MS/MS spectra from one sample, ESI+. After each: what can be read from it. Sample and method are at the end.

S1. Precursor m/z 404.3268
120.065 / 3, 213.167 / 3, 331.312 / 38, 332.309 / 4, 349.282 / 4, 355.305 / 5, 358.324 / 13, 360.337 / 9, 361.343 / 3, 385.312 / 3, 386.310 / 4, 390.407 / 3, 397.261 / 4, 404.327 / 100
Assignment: Composition C24H42N3O2+; not identified further. This scan alone may not settle the call. tR 6.4 min.

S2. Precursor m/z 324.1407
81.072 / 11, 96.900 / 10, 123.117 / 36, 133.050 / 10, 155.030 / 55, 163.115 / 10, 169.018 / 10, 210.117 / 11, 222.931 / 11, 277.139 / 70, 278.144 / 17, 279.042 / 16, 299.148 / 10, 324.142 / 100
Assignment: No annotation. tR 6.4 min.

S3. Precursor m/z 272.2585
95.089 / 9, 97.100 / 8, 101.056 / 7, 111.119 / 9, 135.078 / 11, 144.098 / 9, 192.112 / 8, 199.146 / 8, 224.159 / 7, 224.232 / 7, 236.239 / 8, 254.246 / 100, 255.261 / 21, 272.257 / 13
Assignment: Best ion formula, uncertain: C16H34NO2+. tR 6.0 min.

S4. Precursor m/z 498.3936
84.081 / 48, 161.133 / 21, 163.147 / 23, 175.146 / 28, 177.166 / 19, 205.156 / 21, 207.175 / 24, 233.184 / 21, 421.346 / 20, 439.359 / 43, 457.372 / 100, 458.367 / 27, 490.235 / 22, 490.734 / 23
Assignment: Best ion formula, uncertain: C32H52NO3+. tR 6.4 min.

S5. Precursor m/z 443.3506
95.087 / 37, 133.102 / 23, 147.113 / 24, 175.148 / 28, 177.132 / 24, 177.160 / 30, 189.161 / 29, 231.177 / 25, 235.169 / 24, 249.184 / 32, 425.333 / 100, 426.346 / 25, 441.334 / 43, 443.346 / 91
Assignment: By mass alone: 147.113 C6H15N2O2+. tR 6.6 min.

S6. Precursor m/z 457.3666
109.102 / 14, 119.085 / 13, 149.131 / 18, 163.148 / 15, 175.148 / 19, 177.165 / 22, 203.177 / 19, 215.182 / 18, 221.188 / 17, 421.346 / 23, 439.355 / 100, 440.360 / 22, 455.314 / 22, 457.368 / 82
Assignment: Composition C30H49O3+; not identified further. This scan alone may not settle the call. tR 6.0 min.

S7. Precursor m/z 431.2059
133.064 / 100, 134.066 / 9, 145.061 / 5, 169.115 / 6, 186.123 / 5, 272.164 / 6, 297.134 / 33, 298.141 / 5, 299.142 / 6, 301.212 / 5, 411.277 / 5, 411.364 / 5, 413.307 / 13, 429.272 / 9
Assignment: Best ion formula, uncertain: C24H31O7+. tR 6.0 min.
Peak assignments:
- 299.142 C22H19O+
- 297.134 C15H21O6+
- 133.064 C9H9O+

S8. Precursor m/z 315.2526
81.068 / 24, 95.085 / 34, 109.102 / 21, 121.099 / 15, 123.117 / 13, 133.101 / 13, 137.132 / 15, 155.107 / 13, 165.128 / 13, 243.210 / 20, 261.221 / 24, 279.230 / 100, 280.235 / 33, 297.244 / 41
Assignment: Composition C18H35O4+; not identified further. tR 6.1 min.

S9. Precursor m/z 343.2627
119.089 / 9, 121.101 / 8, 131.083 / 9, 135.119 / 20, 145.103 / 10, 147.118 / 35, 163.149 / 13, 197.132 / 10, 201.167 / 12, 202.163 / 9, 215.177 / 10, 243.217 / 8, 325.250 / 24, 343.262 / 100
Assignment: Composition C23H35O2+; not identified further. tR 6.2 min.

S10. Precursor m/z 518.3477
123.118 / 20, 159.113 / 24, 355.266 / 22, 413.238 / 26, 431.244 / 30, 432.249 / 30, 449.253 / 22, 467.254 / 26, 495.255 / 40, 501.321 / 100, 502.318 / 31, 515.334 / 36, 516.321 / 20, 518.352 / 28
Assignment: Best ion formula, uncertain: C30H48NO6+. Some main peaks are unassigned, so the spectrum may be mixed. tR 6.1 min.

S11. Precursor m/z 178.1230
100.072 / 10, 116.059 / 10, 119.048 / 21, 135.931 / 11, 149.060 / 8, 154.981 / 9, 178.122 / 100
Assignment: Best ion formula, uncertain: C11H16NO+. This scan alone may not settle the call. tR 6.5 min.

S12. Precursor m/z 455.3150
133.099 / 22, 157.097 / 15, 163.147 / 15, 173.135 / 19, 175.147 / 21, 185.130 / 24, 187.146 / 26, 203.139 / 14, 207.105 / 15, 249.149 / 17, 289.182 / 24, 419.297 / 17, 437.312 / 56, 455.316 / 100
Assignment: Best ion formula, uncertain: C29H43O4+. Some main peaks are unassigned, so the spectrum may be mixed. tR 6.1 min.

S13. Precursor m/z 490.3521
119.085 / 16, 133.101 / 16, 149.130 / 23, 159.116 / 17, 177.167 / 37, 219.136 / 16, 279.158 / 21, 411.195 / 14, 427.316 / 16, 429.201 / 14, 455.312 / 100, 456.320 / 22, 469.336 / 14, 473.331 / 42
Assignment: Best ion formula, uncertain: C29H48NO5+. tR 6.7 min.

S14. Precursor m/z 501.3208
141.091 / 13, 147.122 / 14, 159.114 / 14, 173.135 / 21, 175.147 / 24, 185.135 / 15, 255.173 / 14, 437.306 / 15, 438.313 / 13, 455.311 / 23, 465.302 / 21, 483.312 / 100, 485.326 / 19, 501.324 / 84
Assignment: Precursor loses CH2O2 + H2O to 437.306. By mass alone: 141.091 C8H13O2+. tR 6.2 min.

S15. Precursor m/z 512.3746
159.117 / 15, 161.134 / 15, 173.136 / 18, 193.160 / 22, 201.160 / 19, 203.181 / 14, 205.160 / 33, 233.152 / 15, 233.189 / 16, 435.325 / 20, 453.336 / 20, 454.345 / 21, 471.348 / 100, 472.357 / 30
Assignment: By mass alone: 159.117 C12H15+. tR 6.3 min.

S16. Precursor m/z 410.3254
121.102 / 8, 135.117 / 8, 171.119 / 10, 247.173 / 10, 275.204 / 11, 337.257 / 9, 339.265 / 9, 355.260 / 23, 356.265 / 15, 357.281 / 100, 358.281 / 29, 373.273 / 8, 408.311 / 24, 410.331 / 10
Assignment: Best ion formula, uncertain: C24H44NO4+. This spectrum alone may not be enough to confirm it. tR 6.8 min.

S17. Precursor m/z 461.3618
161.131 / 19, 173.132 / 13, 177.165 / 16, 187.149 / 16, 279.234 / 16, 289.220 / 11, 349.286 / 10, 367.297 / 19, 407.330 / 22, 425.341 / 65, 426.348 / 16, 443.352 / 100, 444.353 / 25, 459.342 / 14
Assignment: Best ion formula, uncertain: C29H49O4+. This ion alone may not settle the call. tR 6.6 min.
Peak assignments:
- 443.352 C29H47O3+ loss of H2O
- 426.348 C29H46O2+•
- 425.341 C29H45O2+ loss of 2 H2O
- 407.330 C29H43O+ loss of 3 H2O
- 187.149 C14H19+
- 173.132 C13H17+

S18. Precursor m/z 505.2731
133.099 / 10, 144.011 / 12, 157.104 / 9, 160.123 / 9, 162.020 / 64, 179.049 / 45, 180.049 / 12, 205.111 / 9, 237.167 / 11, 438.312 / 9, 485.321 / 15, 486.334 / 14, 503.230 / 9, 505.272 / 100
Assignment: Unknown. tR 6.6 min.

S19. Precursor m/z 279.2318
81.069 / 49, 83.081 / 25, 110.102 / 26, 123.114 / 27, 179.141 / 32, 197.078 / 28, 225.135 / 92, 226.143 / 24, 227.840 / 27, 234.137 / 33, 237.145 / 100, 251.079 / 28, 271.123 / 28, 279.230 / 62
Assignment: Best ion formula, uncertain: C18H31O2+. Some main peaks are unassigned, so the spectrum may be mixed. tR 6.1 min.

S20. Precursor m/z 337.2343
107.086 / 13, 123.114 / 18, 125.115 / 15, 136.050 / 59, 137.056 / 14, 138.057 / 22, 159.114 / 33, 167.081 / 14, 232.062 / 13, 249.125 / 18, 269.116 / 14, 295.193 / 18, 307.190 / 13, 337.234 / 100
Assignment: Composition C18H34NaO4+; not identified further. This ion alone may not settle the call. tR 6.1 min.

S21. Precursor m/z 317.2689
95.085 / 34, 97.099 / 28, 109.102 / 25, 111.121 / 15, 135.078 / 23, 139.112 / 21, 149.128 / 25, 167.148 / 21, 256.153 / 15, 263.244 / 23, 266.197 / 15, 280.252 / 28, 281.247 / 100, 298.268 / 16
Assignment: Composition C18H37O4+; not identified further. Some main peaks are unassigned, so the spectrum may be mixed. tR 5.9 min.

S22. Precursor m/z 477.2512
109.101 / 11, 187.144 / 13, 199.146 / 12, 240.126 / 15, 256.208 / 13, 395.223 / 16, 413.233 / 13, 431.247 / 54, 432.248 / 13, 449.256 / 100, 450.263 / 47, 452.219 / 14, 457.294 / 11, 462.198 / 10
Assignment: Precursor loses CO to 449.256. By mass alone: 109.101 C8H13+. tR 5.8 min.

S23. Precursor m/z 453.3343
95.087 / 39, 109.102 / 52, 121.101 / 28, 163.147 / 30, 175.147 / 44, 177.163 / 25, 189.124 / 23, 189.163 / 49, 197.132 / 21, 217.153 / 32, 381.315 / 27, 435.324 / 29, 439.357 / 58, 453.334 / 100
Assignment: Precursor loses H2O to 435.324. By mass alone: 121.101 C9H13+, 109.102 C8H13+. tR 6.0 min.

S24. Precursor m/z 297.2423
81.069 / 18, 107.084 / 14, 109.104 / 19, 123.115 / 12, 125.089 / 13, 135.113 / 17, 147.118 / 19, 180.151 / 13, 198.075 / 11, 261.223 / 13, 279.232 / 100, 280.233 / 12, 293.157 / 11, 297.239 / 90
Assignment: Tentative formulas, best first: C18H33O3+ (score 0.77, explains 26%). Assuming C18H33O3+: main product ions: 279.232 C18H31O2+, 81.069 C6H9+. Precursor loses H2O to 279.232. tR 6.1 min.

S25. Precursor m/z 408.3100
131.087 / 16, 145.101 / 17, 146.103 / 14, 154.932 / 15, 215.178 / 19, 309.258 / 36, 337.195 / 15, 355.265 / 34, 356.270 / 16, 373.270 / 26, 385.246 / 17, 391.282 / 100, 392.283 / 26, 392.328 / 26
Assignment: Best ion formula, uncertain: C24H42NO4+. tR 6.3 min.

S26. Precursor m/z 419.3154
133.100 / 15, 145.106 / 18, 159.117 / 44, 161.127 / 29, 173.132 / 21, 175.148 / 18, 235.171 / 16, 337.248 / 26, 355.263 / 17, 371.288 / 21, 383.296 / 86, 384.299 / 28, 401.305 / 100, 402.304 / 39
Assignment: Composition C26H43O4+; not identified further. tR 6.5 min.

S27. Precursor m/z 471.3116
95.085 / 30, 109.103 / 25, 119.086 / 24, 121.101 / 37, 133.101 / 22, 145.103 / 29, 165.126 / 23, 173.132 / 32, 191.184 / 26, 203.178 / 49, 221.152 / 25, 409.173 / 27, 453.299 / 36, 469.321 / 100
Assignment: By mass alone: 133.101 C10H13+, 121.101 C9H13+, 119.086 C9H11+, 95.085 C7H11+. tR 6.6 min.

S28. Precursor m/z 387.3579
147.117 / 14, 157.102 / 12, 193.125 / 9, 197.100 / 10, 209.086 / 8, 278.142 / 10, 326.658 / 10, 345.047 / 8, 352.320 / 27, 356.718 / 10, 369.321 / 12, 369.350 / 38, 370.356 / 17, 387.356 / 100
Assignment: Precursor loses H2O + NH3 to 352.320. By mass alone: 147.117 C11H15+. tR 6.0 min.

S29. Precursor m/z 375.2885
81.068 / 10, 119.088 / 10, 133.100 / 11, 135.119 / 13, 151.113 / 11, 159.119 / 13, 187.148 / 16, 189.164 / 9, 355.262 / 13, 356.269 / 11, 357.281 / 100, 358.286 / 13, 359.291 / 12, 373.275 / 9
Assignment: Composition C24H39O3+; not identified further. tR 5.8 min.

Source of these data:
Organism or sample type: Mus musculus
Mass spectrometer: Bruker impact HD (Q-TOF)
Preparation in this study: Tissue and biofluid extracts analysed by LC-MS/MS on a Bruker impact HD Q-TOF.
Time: embryonic day 17.5
Data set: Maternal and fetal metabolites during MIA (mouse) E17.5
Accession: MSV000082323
